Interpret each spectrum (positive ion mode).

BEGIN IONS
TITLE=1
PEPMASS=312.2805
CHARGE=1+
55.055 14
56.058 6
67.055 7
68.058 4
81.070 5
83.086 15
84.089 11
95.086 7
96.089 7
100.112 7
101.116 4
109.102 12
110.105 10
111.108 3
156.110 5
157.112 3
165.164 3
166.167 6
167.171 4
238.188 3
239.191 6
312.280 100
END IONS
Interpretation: By mass alone: 109.102 C8H13+, 100.112 C6H14N+, 95.086 C7H11+, 83.086 C6H11+, 81.070 C6H9+, 67.055 C5H7+, 55.055 C4H7+. Eluted at 0.6 min. CE 57.

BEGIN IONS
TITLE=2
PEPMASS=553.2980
55.055 6 C4H7+
70.066 100 C4H8N+
72.081 17 C4H10N+
84.045 3
86.097 4
213.088 4
229.155 3
230.114 78 C9H16N3O4+
END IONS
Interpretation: The ion is C25H41N6O8+. A better scan would help confirm this. Confidence 0.97. Eluted at 2.4 min. CE 57.

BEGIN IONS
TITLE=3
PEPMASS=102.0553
56.050 43 C3H6N+
58.066 14 C3H8N+
60.045 29 C2H6NO+
60.081 100
74.061 29 C3H8NO+
84.045 15 C4H6NO+
97.949 11
102.055 40 C4H8NO2+ (precursor)
END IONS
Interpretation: The ion is C4H8NO2+. May be an in-source fragment. Confidence 1.00. The spectrum may be mixed. Eluted at 3.8 min. CE 57.

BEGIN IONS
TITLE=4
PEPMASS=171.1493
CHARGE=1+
55.055 23 C4H7+
69.070 7 C5H9+
72.045 100 C3H6NO+
72.968 7
80.901 7
83.086 20 C6H11+
89.071 53 C3H9N2O+
111.129 8
141.182 8
171.150 76 C9H19N2O+ (precursor)
END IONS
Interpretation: Ion C9H19N2O+, likely [M+H]+ of C9H18N2O; structure open. Confidence 0.88. Eluted at 3.8 min. CE 57.
Candidates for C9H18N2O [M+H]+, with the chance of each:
3-Cyclohexyl-1,1-dimethylurea, CN(C)C(=O)NC1CCCCC1 0.27
something else 0.73

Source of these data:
Acquired on: Thermo Q Exactive HF hybrid Orbitrap
Preparation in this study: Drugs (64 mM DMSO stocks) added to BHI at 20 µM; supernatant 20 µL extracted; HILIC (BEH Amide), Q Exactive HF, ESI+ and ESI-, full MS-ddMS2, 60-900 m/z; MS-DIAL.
Treatment: Dicyclominehydrochloride
Dose: 20 µM
Run type: medium control
Material: bacterial growth medium
Medium: Brain Heart Infusion
Study: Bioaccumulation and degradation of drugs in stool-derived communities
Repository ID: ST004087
